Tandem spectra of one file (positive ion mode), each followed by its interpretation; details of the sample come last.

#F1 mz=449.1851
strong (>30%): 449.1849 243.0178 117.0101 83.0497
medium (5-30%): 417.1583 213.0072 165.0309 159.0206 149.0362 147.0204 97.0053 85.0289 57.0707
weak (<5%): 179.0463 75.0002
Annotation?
Tentative composition C20H35O7P2+. Observed at 3.1 min.
Annotated peaks: 57.0707 C4H9+ | 83.0497 C5H7O+ | 85.0289 C4H5O2+ | 97.0053 CH6O3P+ | 147.0204 C5H8O3P+ | 149.0362 C5H10O3P+ | 159.0206 C6H8O3P+ | 165.0309 C5H10O4P+ | 179.0463 C6H12O4P+ | 213.0072 C5H11O5P2+ | 449.1849 C20H35O7P2+ (precursor)

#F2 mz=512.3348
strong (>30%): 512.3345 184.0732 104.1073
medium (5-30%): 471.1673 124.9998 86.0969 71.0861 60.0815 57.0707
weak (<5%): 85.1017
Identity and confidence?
Tentatively the lipid LPC 16:0;O (C24H50NO8P, [M+H]+). Observed at 3.1 min.
Annotated peaks: 57.0707 C4H9+ | 60.0815 C3H10N+ | 71.0861 C5H11+ | 85.1017 C6H13+ | 86.0969 C5H12N+ | 104.1073 C5H14NO+ | 124.9998 C2H6O4P+ | 184.0732 C5H15NO4P+ | 512.3345 C24H51NO8P+ (precursor)

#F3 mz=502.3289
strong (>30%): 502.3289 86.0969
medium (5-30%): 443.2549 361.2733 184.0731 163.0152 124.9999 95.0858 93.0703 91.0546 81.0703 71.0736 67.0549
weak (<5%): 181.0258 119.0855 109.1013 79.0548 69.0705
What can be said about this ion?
C26H49NO6P+; most likely C26H48NO6P as [M+H]+. No structure assigned. Observed at 3.1 min.
Annotated peaks: 67.0549 C5H7+ | 69.0705 C5H9+ | 79.0548 C6H7+ | 81.0703 C6H9+ | 86.0969 C5H12N+ | 91.0546 C7H7+ | 93.0703 C7H9+ | 95.0858 C7H11+ | 109.1013 C8H13+ | 119.0855 C9H11+ | 124.9999 C2H6O4P+ | 163.0152 C5H8O4P+ | 181.0258 C5H10O5P+ | 184.0731 C5H15NO4P+ | 502.3289 C26H49NO6P+ (precursor)

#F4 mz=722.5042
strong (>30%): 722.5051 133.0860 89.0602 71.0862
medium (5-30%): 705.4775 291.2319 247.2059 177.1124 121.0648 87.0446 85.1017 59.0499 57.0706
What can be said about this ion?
[M+NH4]+ of C37H68O12; a weak lead is CCCCCCCCCc1ccc(OCCOCCOCCOCCOCCOCCOCCOCCOCCOCCOCCO)cc1 or something close to it. Observed at 3.1 min.
Structure candidates for C37H68O12 [M+NH4]+, most likely first: CCCCCCCCCc1ccc(OCCOCCOCCOCCOCCOCCOCCOCCOCCOCCOCCO)cc1 (37%) | CCCCCCC(C)(C)c1ccc(OCCOCCOCCOCCOCCOCCOCCOCCOCCOCCOCCO)cc1 (11%) | CCC(C)CCC(CC)c1ccc(OCCOCCOCCOCCOCCOCCOCCOCCOCCOCCOCCO)cc1 (6%) | none of these (46%)
Annotated peaks: 57.0706 C4H9+ | 59.0499 C3H7O+ | 71.0862 C5H11+ | 85.1017 C6H13+ | 87.0446 C4H7O2+ | 89.0602 C4H9O2+ | 121.0648 C8H9O+ | 133.0860 C6H13O3+ | 177.1124 C8H17O4+ | 247.2059 C17H27O+ | 291.2319 C19H31O2+ | 722.5051 C37H72NO12+ (precursor)

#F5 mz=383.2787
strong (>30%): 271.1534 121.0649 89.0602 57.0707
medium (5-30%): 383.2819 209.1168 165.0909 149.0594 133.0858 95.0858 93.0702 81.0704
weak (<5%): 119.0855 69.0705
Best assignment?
Ion formula C22H39O5+; adduct and structure open. Observed at 3.1 min.
Annotated peaks: 57.0707 C4H9+ | 69.0705 C5H9+ | 81.0704 C6H9+ | 93.0702 C7H9+ | 95.0858 C7H11+ | 119.0855 C9H11+ | 121.0649 C8H9O+ | 149.0594 C9H9O2+ | 165.0909 C10H13O2+ | 209.1168 C12H17O3+ | 383.2819 C22H39O5+ (precursor)

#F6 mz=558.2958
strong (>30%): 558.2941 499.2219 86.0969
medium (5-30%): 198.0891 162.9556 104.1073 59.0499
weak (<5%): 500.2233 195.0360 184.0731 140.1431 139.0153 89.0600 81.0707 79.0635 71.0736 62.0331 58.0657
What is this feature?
Tentative composition C26H50KNO7P+. This scan alone may not settle the call. Observed at 3.1 min.
Annotated peaks: 58.0657 C3H8N+ | 59.0499 C3H7O+ | 81.0707 C6H9+ | 86.0969 C5H12N+ | 104.1073 C5H14NO+ | 140.1431 C9H18N+ | 162.9556 C2H5KO4P+ | 499.2219 C23H41KO7P+ loss of C3H9N | 558.2941 C26H50KNO7P+ (precursor)

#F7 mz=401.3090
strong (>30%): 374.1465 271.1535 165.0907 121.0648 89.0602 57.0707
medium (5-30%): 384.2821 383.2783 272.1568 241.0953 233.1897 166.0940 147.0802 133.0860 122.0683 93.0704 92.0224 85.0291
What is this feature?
Tentative composition C22H42NO5+. What was isolated is the M+1 isotope of that ion. Observed at 3.1 min.

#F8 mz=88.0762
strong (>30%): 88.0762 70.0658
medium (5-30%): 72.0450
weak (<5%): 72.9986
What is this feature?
C4H10NO+; most likely C4H9NO as [M+H]+. No structure assigned. Observed at 3.1 min.
Annotated peaks: 70.0658 C4H8N+ loss of H2O | 72.0450 C3H6NO+ loss of CH4 | 88.0762 C4H10NO+ (precursor)

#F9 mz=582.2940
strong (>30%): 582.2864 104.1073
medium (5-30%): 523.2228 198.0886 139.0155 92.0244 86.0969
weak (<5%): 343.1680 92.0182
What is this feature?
Tentative composition C28H50KNO7P+. This scan alone may not settle the call. Observed at 3.2 min.
Annotated peaks: 86.0969 C5H12N+ | 104.1073 C5H14NO+ | 523.2228 C25H41KO7P+ loss of C3H9N

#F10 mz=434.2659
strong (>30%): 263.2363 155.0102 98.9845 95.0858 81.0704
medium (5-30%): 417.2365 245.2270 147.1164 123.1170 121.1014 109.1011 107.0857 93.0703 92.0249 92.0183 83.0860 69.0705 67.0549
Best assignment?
Tentative composition C21H41NO6P+. Observed at 3.2 min.
Structure candidates for C21H37O6P [M+NH4]+, most likely first: CPA(18:2(9Z,12Z)/0:0), CCCCCC=CCC=CCCCCCCCC(=O)OCC1COP(=O)(O)O1 (44%) | none of these (56%)
Annotated peaks: 67.0549 C5H7+ | 69.0705 C5H9+ | 81.0704 C6H9+ | 83.0860 C6H11+ | 92.0249 C6H4O+• | 93.0703 C7H9+ | 95.0858 C7H11+ | 98.9845 H4O4P+ | 107.0857 C8H11+ | 109.1011 C8H13+ | 121.1014 C9H13+ | 123.1170 C9H15+ | 147.1164 C11H15+ | 155.0102 C3H8O5P+ | 245.2270 C18H29+

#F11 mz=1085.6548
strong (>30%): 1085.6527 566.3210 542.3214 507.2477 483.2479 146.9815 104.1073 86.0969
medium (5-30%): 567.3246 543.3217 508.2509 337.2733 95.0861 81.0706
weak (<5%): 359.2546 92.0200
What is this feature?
Tentative composition C54H100N2NaO14P2+. Observed at 3.2 min.
Annotated peaks: 81.0706 C6H9+ | 86.0969 C5H12N+ | 95.0861 C7H11+ | 104.1073 C5H14NO+ | 146.9815 C2H5NaO4P+ | 337.2733 C19H38NaO3+ | 359.2546 C18H35N2O5+ | 1085.6527 C54H100N2NaO14P2+ (precursor)

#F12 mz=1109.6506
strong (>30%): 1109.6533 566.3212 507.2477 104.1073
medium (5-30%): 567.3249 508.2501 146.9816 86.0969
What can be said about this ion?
Tentative composition C56H100N2NaO14P2+. Observed at 3.2 min.
Annotated peaks: 86.0969 C5H12N+ | 104.1073 C5H14NO+ | 146.9816 C2H5NaO4P+ | 1109.6533 C56H100N2NaO14P2+ (precursor)

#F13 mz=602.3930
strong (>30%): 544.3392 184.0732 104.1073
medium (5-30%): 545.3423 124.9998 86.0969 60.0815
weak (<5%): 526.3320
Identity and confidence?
Fragments with one fitting formula: 104.1073 C5H14NO+, 86.0969 C5H12N+. Observed at 3.2 min.

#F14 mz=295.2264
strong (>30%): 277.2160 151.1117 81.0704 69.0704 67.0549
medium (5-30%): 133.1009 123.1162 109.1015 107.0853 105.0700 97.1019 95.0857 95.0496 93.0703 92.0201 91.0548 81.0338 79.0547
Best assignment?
Tentatively the lipid FA 18:3;O (C18H30O3, [M+H]+). Observed at 3.2 min.
Annotated peaks: 67.0549 C5H7+ | 69.0704 C5H9+ | 79.0547 C6H7+ | 81.0338 C5H5O+ | 81.0704 C6H9+ | 91.0548 C7H7+ | 93.0703 C7H9+ | 95.0496 C6H7O+ | 95.0857 C7H11+ | 97.1019 C7H13+ | 105.0700 C8H9+ | 107.0853 C8H11+ | 109.1015 C8H13+ | 123.1162 C9H15+ | 133.1009 C10H13+ | 151.1117 C10H15O+ | 277.2160 C18H29O2+ loss of H2O

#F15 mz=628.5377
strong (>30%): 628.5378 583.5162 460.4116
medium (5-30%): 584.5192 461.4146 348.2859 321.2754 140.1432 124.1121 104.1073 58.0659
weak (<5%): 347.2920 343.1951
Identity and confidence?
Fragments with one fitting formula: 140.1432 C9H18N+, 124.1121 C8H14N+, 104.1073 C5H14NO+. Observed at 3.2 min.

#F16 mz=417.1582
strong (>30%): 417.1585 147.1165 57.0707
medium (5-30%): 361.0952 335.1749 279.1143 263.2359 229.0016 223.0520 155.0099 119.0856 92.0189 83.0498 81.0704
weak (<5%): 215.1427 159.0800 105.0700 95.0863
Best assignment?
[M+H]+ of C19H30O6P2; a weak lead is CC(C)(C)c1ccc(OP2OCC3(COP(O)OC3)CO2)c(C(C)(C)C)c1 or something close to it. Observed at 3.2 min.
Structure candidates for C19H30O6P2 [M+H]+, most likely first: CC(C)(C)c1ccc(OP2OCC3(COP(O)OC3)CO2)c(C(C)(C)C)c1 (39%) | none of these (61%)
Annotated peaks: 57.0707 C4H9+ | 81.0704 C6H9+ | 83.0498 C5H7O+ | 95.0863 C7H11+ | 105.0700 C8H9+ | 119.0856 C9H11+ | 147.1165 C11H15+ | 159.0800 C11H11O+ | 215.1427 C15H19O+ | 223.0520 C11H12O3P+ | 279.1143 C15H20O3P+ | 417.1585 C19H31O6P2+ (precursor)

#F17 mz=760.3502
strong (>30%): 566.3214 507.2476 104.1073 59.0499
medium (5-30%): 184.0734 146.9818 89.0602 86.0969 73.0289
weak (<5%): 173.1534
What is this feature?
Fragments with one fitting formula: 104.1073 C5H14NO+, 89.0602 C4H9O2+, 86.0969 C5H12N+, 73.0289 C3H5O2+. Observed at 3.2 min.

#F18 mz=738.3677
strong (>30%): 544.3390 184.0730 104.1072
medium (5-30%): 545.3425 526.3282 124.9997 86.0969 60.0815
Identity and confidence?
Fragments with one fitting formula: 104.1072 C5H14NO+, 86.0969 C5H12N+. Observed at 3.2 min.

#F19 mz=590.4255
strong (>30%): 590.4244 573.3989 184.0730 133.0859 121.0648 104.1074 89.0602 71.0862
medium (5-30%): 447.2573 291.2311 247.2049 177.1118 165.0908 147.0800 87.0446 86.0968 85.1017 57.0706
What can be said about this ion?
Fragments with one fitting formula: 133.0859 C6H13O3+, 121.0648 C8H9O+, 104.1074 C5H14NO+, 89.0602 C4H9O2+, 87.0446 C4H7O2+, 86.0968 C5H12N+, 85.1017 C6H13+, 71.0862 C5H11+. Observed at 3.2 min.

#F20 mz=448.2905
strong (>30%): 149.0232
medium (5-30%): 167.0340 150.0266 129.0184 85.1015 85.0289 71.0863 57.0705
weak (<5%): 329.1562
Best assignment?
Fragments with one fitting formula: 129.0184 C5H5O4+, 85.1015 C6H13+, 85.0289 C4H5O2+, 71.0863 C5H11+, 57.0705 C4H9+. Observed at 3.2 min.

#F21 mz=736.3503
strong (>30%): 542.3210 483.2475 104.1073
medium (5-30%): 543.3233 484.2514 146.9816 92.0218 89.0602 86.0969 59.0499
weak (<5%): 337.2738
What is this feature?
Fragments with one fitting formula: 104.1073 C5H14NO+, 89.0602 C4H9O2+, 86.0969 C5H12N+. Observed at 3.3 min.

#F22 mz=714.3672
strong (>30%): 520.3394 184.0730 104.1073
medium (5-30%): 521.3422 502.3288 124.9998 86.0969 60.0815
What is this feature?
Fragments with one fitting formula: 104.1073 C5H14NO+, 86.0969 C5H12N+. Observed at 3.3 min.

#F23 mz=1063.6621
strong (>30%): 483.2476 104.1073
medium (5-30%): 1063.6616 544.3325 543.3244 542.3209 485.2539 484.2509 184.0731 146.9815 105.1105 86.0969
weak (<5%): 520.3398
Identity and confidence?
Tentative composition C52H100N2NaO14P2+. What was isolated is the M+2 isotope of that ion. Observed at 3.3 min.

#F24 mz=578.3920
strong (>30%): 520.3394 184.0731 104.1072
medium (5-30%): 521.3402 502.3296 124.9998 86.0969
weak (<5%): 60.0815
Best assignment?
Fragments with one fitting formula: 104.1072 C5H14NO+, 86.0969 C5H12N+. Observed at 3.3 min.

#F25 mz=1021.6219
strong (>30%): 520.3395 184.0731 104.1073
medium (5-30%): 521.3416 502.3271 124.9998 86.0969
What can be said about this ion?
Fragments with one fitting formula: 104.1073 C5H14NO+, 86.0969 C5H12N+. Observed at 3.3 min.

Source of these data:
Organism: Homo sapiens
Acquired on: Q-Exactive MS
Study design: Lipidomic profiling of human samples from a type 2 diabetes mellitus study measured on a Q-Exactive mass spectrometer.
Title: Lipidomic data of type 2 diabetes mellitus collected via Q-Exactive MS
Keywords: metabolomics
MassIVE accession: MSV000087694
